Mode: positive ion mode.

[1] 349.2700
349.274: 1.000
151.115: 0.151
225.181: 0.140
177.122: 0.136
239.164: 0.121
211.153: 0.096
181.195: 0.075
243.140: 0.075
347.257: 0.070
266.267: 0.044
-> Ion formula probably C22H37O3+. This scan alone may not settle the call. RT = 470 s

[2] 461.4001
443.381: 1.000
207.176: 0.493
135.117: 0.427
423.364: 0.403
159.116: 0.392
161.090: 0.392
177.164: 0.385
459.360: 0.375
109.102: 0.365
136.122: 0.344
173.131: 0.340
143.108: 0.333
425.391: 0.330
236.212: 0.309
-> Ion formula probably C30H53O3+. This scan alone may not settle the call. Some main peaks are unassigned, so the spectrum may be mixed. RT = 471 s

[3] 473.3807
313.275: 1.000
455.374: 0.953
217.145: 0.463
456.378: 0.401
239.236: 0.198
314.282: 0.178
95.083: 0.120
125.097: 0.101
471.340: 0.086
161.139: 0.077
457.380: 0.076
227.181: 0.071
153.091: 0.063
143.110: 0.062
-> Ion formula probably C27H53O6+. RT = 471 s.
Peak formulas, by exact mass: 153.091 C9H13O2+; 227.181 C17H23+; 239.236 C16H31O+; 313.275 C19H37O3+ loss of C8H16O3; 455.374 C27H51O5+ loss of H2O

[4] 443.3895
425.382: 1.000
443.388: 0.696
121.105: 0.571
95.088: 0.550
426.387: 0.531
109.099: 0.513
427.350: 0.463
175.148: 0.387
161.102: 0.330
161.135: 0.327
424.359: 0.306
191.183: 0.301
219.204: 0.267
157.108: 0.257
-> Ion formula probably C30H51O2+. Some main peaks are unassigned, so the spectrum may be mixed. RT = 471 s

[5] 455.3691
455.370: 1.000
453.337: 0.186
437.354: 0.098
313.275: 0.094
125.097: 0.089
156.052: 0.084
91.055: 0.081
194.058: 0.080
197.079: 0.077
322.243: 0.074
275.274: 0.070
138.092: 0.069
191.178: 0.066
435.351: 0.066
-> Ion formula probably C27H51O5+. Another ion of the same compound would help confirm this. RT = 471 s

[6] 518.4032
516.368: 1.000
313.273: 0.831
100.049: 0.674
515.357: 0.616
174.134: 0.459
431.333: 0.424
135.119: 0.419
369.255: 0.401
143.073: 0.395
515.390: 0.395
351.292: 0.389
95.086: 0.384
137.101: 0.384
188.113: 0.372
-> Ion formula probably C28H56NO7+. This scan alone may not settle the call. RT = 472 s

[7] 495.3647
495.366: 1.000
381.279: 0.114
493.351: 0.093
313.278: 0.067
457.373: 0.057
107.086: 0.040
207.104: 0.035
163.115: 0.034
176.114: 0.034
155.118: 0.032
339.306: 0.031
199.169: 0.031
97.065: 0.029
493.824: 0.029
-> Composition C27H52NaO6+; not identified further. Another ion of the same compound would help confirm this. RT = 473 s

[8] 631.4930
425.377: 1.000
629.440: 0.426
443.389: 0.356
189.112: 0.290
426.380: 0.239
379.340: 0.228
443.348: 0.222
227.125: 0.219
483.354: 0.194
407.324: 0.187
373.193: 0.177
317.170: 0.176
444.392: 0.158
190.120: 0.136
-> Ion formula probably C39H67O6+. RT = 473 s.
Peak formulas, by exact mass: 189.112 C9H17O4+; 425.377 C30H49O+; 443.348 C29H47O3+ loss of C10H20O3; 443.389 C30H51O2+ loss of C9H16O4
Chance of each structure for C39H66O6 [M+H]+: CCCCCCOC(=O)CC(=O)OC1CCC2(C)C(CCC3(C)C2CCC2C(C4(C)CCC(C(C)(C)O)O4)CCC23C)C1(C)C: 0.29; not listed: 0.71

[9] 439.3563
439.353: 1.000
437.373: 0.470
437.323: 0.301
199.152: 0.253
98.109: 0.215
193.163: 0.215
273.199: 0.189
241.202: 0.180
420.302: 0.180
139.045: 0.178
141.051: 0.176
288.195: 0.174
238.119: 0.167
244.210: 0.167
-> Ion formula probably C30H47O2+. This scan alone may not settle the call. Some main peaks are unassigned, so the spectrum may be mixed. RT = 475 s

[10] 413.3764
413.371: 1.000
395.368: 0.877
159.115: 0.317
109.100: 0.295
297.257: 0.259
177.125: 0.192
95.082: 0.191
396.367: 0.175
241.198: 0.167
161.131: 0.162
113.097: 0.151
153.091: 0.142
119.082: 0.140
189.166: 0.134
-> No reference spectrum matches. No confident formula. Mass differences fit H2O to 395.368. By mass alone: 113.097 C7H13O+. RT = 475 s

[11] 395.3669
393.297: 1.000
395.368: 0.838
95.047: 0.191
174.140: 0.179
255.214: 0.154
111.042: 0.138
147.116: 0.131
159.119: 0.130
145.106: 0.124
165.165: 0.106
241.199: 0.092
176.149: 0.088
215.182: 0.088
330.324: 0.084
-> Ion formula probably C29H47+. May be an in-source fragment. Some main peaks are unassigned, so the spectrum may be mixed. RT = 476 s

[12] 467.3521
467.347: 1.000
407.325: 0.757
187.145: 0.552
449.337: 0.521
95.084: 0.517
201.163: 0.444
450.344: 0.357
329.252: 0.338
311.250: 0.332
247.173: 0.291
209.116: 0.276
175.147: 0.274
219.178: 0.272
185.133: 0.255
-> Ion formula probably C31H47O3+. Some main peaks are unassigned, so the spectrum may be mixed. RT = 477 s

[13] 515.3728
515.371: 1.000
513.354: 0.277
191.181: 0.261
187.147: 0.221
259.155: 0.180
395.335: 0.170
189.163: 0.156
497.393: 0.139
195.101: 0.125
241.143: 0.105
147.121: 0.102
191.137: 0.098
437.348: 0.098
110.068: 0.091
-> Ion formula probably C32H51O5+. RT = 477 s

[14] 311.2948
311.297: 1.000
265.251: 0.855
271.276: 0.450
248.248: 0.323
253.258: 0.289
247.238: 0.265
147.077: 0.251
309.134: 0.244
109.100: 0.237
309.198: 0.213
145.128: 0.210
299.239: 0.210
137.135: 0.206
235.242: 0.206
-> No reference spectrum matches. No confident formula. Mass differences fit C2H6O to 265.251. RT = 477 s

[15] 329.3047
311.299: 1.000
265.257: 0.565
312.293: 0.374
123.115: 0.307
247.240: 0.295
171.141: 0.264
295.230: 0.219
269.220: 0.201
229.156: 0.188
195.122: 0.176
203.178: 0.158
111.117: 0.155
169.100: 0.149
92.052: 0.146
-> Ion C20H41O3+, likely [M+H]+ of C20H40O3; structure open. Some main peaks are unassigned, so the spectrum may be mixed. RT = 477 s

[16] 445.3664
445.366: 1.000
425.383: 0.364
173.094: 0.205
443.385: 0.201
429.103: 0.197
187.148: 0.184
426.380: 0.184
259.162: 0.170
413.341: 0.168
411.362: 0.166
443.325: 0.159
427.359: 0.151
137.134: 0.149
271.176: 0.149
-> Ion formula probably C29H49O3+. Some main peaks are unassigned, so the spectrum may be mixed. RT = 480 s

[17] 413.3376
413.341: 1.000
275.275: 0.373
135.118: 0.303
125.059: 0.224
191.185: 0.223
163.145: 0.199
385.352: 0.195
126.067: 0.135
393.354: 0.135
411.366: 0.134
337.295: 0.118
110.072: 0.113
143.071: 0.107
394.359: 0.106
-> Ion formula probably C28H45O2+. This scan alone may not settle the call. RT = 481 s

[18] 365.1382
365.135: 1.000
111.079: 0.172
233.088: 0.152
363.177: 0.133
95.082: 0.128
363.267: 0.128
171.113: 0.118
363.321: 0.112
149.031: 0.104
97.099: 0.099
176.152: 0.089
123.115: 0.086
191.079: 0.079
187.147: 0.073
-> Ion formula probably C20H22NaO5+. This scan alone may not settle the call. RT = 482 s

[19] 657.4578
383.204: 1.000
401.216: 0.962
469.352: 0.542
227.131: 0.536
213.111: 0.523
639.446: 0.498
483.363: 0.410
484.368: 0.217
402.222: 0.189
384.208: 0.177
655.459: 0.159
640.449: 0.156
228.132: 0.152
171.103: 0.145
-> Ion formula probably C36H65O10+. RT = 485 s.
Peak formulas, by exact mass: 213.111 C11H17O4+; 383.204 C20H31O7+; 401.216 C20H33O8+; 469.352 C27H49O6+ loss of C9H16O4; 639.446 C36H63O9+ loss of H2O

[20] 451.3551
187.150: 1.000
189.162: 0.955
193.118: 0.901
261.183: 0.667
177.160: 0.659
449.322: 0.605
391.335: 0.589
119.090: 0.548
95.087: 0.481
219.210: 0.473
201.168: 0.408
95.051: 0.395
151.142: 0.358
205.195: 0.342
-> Composition C31H47O2+; not identified further. RT = 485 s

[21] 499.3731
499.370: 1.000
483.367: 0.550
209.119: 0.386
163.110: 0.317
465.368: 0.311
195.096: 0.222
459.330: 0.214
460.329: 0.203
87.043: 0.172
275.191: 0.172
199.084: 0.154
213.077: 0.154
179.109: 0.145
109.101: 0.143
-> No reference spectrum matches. No confident formula. By mass alone: 109.101 C8H13+, 87.043 C4H7O2+. RT = 486 s

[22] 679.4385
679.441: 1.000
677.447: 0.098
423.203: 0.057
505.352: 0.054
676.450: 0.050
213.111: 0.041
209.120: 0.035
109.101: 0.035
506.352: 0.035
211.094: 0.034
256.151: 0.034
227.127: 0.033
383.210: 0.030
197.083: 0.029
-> Composition C36H64NaO10+; not identified further. Another ion of the same compound would help confirm this. RT = 487 s

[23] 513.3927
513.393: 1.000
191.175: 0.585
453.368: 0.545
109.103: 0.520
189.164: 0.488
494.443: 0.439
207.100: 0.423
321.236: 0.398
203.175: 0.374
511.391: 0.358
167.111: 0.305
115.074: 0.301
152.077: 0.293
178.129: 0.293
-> Ion formula probably C33H53O4+. Some main peaks are unassigned, so the spectrum may be mixed. RT = 487 s

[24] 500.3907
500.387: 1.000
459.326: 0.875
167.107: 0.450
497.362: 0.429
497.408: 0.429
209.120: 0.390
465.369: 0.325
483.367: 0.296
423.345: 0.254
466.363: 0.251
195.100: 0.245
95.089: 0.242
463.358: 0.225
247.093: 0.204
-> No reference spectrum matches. No confident formula. Mass differences fit NH3 to 483.367. RT = 487 s

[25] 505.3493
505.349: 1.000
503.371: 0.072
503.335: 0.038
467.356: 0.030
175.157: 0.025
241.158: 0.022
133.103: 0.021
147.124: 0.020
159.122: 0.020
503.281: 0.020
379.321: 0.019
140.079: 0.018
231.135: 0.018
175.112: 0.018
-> Ion formula probably C30H49O6+. This scan alone may not settle the call. RT = 488 s

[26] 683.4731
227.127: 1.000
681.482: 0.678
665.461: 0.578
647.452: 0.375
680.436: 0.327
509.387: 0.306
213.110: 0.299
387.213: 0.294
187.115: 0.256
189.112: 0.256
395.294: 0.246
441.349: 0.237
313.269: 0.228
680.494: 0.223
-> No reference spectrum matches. No confident formula. Mass differences fit H2O to 665.461, 2 H2O to 647.452. RT = 488 s

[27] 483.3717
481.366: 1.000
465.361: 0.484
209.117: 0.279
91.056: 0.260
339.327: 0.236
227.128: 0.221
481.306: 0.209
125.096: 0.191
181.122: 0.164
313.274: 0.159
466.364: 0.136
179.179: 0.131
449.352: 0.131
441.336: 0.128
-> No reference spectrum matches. No confident formula. Mass differences fit H2O to 465.361. RT = 488 s

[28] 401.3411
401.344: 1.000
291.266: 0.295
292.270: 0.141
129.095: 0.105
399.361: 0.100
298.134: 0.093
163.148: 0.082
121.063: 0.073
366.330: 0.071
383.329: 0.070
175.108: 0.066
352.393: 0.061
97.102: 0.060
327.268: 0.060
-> Ion C27H45O2+, likely [M+H]+ of C27H44O2; structure open. RT = 490 s

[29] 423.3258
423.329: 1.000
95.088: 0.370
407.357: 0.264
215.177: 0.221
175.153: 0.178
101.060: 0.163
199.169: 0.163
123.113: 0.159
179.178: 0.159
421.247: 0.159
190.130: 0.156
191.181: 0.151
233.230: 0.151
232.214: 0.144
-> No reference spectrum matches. No confident formula. RT = 490 s

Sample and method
Mass spectrometer: maXis
Study design: Skin swabs from the faces of 6 volunteers were profiled by MS/MS before and during daily use of a facial cleanser. Samples came from several face locations at a washout baseline and at several times after first use and after 2 weeks of use. The design tests how the cleanser changes the skin chemistry over time.
Sample metadata: run type: blank
Data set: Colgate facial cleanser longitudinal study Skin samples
